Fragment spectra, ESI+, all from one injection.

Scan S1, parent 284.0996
91.0537 43 C7H7+
119.0487 201 C8H7O+
167.0597 999 C11H7N2+
168.0627 99
185.0701 549 C11H9N2O+ (C4H5NO2 lost)
186.0728 84
195.0545 87 C12H7N2O+ (C3H7NO2 lost)
213.0647 119 C12H9N2O2+ (C3H5NO lost)
238.0966 243 C14H12N3O+ (CH2O2 lost)
284.1020 506 precursor
Identity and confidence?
[M+H]+ of C15H13N3O3; best candidate, uncertain: 2-(9H-pyrido[3,4-b]indole-3-carbonylamino)propanoic acid, CC(NC(=O)c1cc2c(cn1)[nH]c1ccccc12)C(=O)O. Class: Indoles and derivatives. (p = 0.51). Retention time: 476 s.
Possible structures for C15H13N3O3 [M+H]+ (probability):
  2-(9H-pyrido[3,4-b]indole-3-carbonylamino)propanoic acid, CC(NC(=O)c1cc2c(cn1)[nH]c1ccccc12)C(=O)O: 0.51
  CC(NC(=O)c1nccc2c1[nH]c1ccccc12)C(=O)O (in silico): 0.08
  none of these: 0.41

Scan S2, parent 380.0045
258.0049 64
268.0417 58
290.9828 76
296.0372 62
301.0219 77
306.0071 371 C15H10Cl2NO2+ (C2H2O3 lost)
318.9805 87
333.9707 63
334.0020 618 C16H10Cl2NO3+ (CH2O2 lost)
335.0063 127
335.9976 78
347.0284 75
361.9968 247 C17H10Cl2NO4+ (H2O lost)
380.0081 999 precursor
Best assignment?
Ion formula probably C17H12Cl2NO5+. (p = 0.64). Retention time: 471 s.

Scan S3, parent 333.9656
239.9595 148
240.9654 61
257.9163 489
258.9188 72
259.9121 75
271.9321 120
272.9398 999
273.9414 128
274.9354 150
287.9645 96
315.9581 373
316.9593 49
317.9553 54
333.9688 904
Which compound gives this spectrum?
Likely inorganic or metal-containing ion. (p = 0.80). Retention time: 469 s.

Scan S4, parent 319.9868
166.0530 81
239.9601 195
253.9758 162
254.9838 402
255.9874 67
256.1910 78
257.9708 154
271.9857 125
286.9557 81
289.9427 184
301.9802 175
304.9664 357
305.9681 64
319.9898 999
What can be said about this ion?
Likely inorganic or metal-containing ion. (p = 0.80). Retention time: 490 s.

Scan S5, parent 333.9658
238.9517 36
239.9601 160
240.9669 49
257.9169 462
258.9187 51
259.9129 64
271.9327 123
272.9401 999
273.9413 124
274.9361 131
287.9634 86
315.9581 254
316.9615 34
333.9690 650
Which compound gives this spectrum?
Likely inorganic or metal-containing ion. (p = 0.80). Retention time: 483 s.

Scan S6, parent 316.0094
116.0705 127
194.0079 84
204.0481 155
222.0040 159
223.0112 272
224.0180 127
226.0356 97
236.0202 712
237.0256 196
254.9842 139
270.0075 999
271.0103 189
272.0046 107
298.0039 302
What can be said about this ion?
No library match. Formula: undetermined. Retention time: 474 s.

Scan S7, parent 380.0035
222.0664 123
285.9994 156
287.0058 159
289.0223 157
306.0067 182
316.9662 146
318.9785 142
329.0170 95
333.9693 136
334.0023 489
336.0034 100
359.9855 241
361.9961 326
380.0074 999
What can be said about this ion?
Ion formula probably C17H12Cl2NO5+. Retention time: 483 s.

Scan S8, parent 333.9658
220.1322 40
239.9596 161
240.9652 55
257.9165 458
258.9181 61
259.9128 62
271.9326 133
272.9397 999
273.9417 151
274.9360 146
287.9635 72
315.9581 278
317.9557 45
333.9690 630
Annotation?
Likely inorganic or metal-containing ion. (p = 0.80). Retention time: 485 s.

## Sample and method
Source: Burkholderia
MS platform: impact
Sample: medium: LB; time: 48 h; extract: ethyl acetate; strain: Burkholderia cenocepacia J2315; genotype: wild type
Project: Burkholderia trimethoprim LB
